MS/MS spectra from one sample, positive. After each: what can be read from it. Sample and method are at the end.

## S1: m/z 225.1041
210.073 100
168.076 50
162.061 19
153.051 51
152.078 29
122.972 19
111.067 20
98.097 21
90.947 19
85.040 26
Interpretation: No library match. No confident formula. By mass alone: 85.040 C3H5N2O+.

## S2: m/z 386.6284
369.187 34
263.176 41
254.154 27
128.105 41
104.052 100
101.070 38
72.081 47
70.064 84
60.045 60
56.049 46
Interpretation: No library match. No confident formula. By mass alone: 101.070 C4H9N2O+, 72.081 C4H10N+, 70.064 C4H8N+, 60.045 C2H6NO+, 56.049 C3H6N+.

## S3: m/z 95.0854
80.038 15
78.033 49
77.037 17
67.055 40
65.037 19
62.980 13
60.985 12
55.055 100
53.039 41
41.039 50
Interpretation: Best ion formula, uncertain: C7H11+. May be an in-source fragment.
Annotated peaks: m/z 41.039 C3H5+ loss of C4H6; m/z 53.039 C4H5+ loss of C3H6; m/z 55.055 C4H7+ loss of C3H4; m/z 67.055 C5H7+ loss of C2H4

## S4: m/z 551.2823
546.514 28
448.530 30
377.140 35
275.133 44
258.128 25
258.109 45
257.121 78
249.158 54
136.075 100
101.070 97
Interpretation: Best ion formula, uncertain: C25H39N6O8+.
Annotated peaks: m/z 101.070 C4H9N2O+; m/z 136.075 C8H10NO+; m/z 258.109 C10H16N3O5+; m/z 275.133 C10H19N4O5+

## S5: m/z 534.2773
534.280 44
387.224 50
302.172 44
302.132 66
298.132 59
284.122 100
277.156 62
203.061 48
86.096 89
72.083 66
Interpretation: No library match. No confident formula. By mass alone: 86.096 C5H12N+.

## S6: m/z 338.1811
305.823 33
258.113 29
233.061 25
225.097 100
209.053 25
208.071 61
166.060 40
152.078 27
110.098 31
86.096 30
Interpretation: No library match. No confident formula. By mass alone: 86.096 C5H12N+.

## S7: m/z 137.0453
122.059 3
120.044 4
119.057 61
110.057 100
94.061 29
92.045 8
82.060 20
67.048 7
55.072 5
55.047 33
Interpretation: Best ion formula, uncertain: C5H5N4O+. This spectrum alone may not be enough to confirm it. Much of the strong signal is not assigned to this ion.

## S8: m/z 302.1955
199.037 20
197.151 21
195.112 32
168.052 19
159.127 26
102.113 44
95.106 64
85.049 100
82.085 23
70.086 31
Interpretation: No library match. No confident formula.

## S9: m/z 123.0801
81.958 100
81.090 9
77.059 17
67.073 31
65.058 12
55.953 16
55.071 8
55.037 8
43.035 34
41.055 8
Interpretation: Best ion formula, uncertain: C8H11O+. Much of the strong signal is not assigned to this ion.

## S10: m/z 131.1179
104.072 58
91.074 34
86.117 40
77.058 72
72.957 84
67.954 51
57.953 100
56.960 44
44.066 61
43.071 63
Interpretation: Best ion formula, uncertain: C6H15N2O+. Much of the strong signal is not assigned to this ion.

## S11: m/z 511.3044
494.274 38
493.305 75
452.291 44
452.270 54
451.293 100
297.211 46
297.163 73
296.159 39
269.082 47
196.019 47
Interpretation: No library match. No confident formula. Losses from the precursor: NH3 to 494.274.

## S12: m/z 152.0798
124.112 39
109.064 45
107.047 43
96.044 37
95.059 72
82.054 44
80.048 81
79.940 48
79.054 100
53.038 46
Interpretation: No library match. No confident formula. By mass alone: 79.054 C6H7+, 53.038 C4H5+.

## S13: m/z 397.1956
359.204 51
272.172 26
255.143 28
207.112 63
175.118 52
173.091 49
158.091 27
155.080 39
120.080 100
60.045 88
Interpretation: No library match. No confident formula. By mass alone: 120.080 C8H10N+, 60.045 C2H6NO+.

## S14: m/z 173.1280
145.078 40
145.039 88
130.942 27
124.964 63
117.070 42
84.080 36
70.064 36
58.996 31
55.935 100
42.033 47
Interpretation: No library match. No confident formula. By mass alone: 84.080 C5H10N+, 70.064 C4H8N+, 42.033 C2H4N+.

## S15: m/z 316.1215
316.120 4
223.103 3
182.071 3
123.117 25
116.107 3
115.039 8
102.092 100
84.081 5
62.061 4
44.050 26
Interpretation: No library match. Tentative formulas, best first: C14H22NO5S+ 0.39. By mass alone: 123.117 C9H15+, 115.039 C5H7O3+, 84.081 C5H10N+, 44.050 C2H6N+.

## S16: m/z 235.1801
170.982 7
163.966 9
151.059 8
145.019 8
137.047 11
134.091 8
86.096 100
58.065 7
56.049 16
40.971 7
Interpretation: C14H23N2O+; most likely C14H22N2O as [M+H]+. No structure assigned. Class: Carboxylic acids and derivatives.
Annotated peaks: m/z 56.049 C3H6N+; m/z 58.065 C3H8N+; m/z 86.096 C5H12N+

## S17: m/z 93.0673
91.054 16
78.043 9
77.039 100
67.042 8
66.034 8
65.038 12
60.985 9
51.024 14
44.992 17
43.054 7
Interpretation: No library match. No confident formula. By mass alone: 43.054 C3H7+.

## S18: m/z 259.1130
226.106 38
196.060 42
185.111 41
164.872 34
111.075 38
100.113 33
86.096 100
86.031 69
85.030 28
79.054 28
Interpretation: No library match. No confident formula. Losses from the precursor: C2H2O3 to 185.111. By mass alone: 79.054 C6H7+.

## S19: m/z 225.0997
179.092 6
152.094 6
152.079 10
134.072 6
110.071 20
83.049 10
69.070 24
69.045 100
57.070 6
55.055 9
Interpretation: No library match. Tentative formulas, best first: C9H13N4O3+ 0.12. By mass alone: 69.070 C5H9+, 69.045 C3H5N2+, 57.070 C4H9+, 55.055 C4H7+.

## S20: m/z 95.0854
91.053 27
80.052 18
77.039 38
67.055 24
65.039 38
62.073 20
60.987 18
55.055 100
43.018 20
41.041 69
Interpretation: Best ion formula, uncertain: C7H11+. This spectrum alone may not be enough to confirm it. Much of the strong signal is not assigned to this ion.

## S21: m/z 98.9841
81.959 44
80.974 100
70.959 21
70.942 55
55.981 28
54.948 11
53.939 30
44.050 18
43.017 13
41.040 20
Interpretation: Reads as inorganic or metal-containing ion.

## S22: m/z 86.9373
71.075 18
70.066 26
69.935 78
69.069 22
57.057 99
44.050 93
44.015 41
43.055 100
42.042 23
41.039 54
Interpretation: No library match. No confident formula.

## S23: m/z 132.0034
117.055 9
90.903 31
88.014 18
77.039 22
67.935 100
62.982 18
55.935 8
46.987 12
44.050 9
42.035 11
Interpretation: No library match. No confident formula. Losses from the precursor: CO2 to 88.014.

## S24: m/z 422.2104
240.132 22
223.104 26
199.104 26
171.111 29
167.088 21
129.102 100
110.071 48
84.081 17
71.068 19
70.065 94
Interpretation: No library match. No confident formula. By mass alone: 84.081 C5H10N+, 70.065 C4H8N+.

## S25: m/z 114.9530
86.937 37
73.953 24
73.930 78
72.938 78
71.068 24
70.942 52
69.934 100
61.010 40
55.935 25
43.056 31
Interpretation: Reads as inorganic or metal-containing ion.

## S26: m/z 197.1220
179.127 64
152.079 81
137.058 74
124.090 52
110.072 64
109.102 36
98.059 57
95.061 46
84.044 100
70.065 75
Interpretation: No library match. No confident formula.

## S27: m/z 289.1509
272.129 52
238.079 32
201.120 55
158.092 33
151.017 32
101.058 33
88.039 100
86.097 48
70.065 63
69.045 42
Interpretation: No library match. No confident formula. By mass alone: 88.039 C3H6NO2+, 86.097 C5H12N+, 70.065 C4H8N+, 69.045 C3H5N2+.

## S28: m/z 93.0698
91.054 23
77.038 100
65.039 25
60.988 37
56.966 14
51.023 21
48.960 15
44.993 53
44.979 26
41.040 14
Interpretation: Best ion formula, uncertain: C7H9+. This scan alone may not settle the call.

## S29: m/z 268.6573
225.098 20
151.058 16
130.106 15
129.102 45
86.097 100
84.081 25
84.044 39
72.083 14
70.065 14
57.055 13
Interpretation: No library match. No confident formula.

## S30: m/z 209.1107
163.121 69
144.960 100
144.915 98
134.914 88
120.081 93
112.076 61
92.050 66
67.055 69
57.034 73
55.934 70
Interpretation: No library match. No confident formula. By mass alone: 120.081 C8H10N+, 92.050 C6H6N+, 67.055 C5H7+.

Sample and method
Organism or sample type: Homo sapiens
Acquired on: 6545 Q-TOF LC/MS
Study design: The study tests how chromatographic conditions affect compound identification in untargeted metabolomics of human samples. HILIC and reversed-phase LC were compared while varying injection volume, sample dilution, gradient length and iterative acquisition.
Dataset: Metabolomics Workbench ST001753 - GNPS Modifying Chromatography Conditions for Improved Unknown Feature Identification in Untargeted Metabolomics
